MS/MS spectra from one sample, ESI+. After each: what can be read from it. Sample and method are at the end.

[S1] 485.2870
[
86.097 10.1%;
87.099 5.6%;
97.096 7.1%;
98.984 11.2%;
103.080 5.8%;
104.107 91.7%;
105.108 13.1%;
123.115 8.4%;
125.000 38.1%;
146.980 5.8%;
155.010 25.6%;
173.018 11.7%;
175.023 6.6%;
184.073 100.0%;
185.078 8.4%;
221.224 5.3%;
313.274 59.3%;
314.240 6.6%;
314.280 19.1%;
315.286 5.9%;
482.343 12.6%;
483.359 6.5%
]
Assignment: Low-mass fragments fit 104.107 C5H14NO+, 86.097 C5H12N+. tR 6.9 min.

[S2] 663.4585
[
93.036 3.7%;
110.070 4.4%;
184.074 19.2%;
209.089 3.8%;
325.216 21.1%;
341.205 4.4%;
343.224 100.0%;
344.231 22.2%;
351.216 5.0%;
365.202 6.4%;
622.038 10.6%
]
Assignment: Candidate ion formulas, none certain: C37H63N2O8+ 0.09. tR 7.0 min.

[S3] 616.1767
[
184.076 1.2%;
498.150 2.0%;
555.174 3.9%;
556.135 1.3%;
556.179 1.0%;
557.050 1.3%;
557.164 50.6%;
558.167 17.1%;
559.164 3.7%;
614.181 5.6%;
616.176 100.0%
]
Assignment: Candidate ion formulas, none certain: C28H30N3O13+ 0.36. tR 6.1 min.

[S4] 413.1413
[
110.067 5.8%;
133.044 5.5%;
136.062 100.0%;
137.043 7.0%;
137.066 12.4%;
162.041 56.0% C6H4N5O+;
163.043 5.0%;
165.016 5.3%;
169.016 5.9%;
217.081 8.1% C8H13N2O5+;
225.063 6.0%;
239.147 5.5%;
281.105 11.6%;
313.146 5.3%;
321.210 5.3%;
332.226 4.9%
]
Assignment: [M+H]+ of C15H20N6O8, probably N6-Threonylcarbamoyladenosine, CC(O)C(NC(=O)Nc1ncnc2c1ncn2C1OC(CO)C(O)C1O)C(=O)O. This scan alone may not settle the call. tR 2.9 min.
Ranked candidates for C15H20N6O8 [M+H]+: N6-Threonylcarbamoyladenosine, CC(O)C(NC(=O)Nc1ncnc2c1ncn2C1OC(CO)C(O)C1O)C(=O)O (0.72); CC(O)C(N)C(=O)OC(=O)Nc1ncnc2c1ncn2C1OC(CO)C(O)C1O (0.03); something else (0.25)

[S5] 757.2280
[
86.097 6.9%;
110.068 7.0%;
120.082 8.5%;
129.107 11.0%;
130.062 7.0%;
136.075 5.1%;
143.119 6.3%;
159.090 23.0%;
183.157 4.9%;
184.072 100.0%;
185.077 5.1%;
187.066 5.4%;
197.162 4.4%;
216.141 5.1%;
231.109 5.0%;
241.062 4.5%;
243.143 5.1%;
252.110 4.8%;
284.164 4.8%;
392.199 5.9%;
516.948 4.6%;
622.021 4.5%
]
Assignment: Low-mass fragments fit 159.090 C10H11N2+, 86.097 C5H12N+. tR 6.3 min.

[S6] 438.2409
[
86.094 5.7%;
110.077 10.6%;
119.050 11.4%;
147.044 100.0% C9H7O2+;
154.106 5.4%;
158.936 5.6%;
199.986 6.1%;
204.100 23.1% C12H14NO2+;
205.105 6.3%;
218.124 5.0%;
221.134 6.0%;
230.042 7.1%;
239.088 5.6%;
275.170 7.0%;
292.992 5.1%;
325.659 5.3%;
331.101 6.0%;
342.057 5.4%;
352.915 5.5%;
390.121 6.0%;
420.200 4.9%
]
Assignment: [M+H]+ of C25H31N3O4; best candidate, uncertain: Dicoumaroyl Spermidine, O=C(C=Cc1ccc(O)cc1)NCCCCNCCCNC(=O)C=Cc1ccc(O)cc1. This scan alone may not settle the call. tR 3.7 min.
Ranked candidates for C25H31N3O4 [M+H]+: Dicoumaroyl Spermidine, O=C(C=Cc1ccc(O)cc1)NCCCCNCCCNC(=O)C=Cc1ccc(O)cc1 (0.64); O=C1CC(c2ccc(O)cc2)NCCCN(C(=O)C=Cc2ccc(O)cc2)CCCCN1 (0.03); something else (0.33)

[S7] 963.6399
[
184.077 2.5%;
216.064 11.9% C12H10NO3+;
310.311 2.3%;
331.697 2.5%;
341.305 46.0%;
342.305 7.9%;
343.311 3.7%;
421.260 3.3%;
421.287 4.0%;
464.232 3.0%;
464.309 13.8% C23H47NO6P+;
482.324 100.0%;
483.325 18.7%;
484.327 7.6%;
504.336 2.4%;
526.308 4.0%;
639.267 2.4%
]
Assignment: Ion formula probably C46H97N2O14P2+. tR 7.2 min.

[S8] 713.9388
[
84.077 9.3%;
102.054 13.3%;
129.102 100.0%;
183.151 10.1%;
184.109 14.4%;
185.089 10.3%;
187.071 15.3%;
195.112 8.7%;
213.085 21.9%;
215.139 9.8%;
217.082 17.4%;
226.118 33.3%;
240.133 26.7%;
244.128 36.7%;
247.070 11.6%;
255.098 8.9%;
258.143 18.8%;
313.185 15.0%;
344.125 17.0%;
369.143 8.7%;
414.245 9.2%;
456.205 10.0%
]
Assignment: Low-mass fragments fit 129.102 C6H13N2O+, 102.054 C4H8NO2+. tR 3.7 min.

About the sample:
Source: Mus musculus
MS platform: maXis
Preparation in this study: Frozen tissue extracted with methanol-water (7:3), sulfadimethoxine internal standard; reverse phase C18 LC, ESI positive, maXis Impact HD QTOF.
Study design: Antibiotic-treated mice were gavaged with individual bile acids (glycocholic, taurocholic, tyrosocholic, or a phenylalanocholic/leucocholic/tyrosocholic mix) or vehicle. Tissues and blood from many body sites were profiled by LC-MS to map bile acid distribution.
This injection: method: C18 reverse phase, ESI positive, maXis Impact HD; material: esophagus; treatment: vehicle gavage; background: antibiotic treated (ampicillin, vancomycin, neomycin, metronidazole); extract: methanol-water (7:3); health: healthy
Dataset: Antibiotic Mice All Tissue
Tags: Antibiotics, Bile Acids, Mice tissue
MassIVE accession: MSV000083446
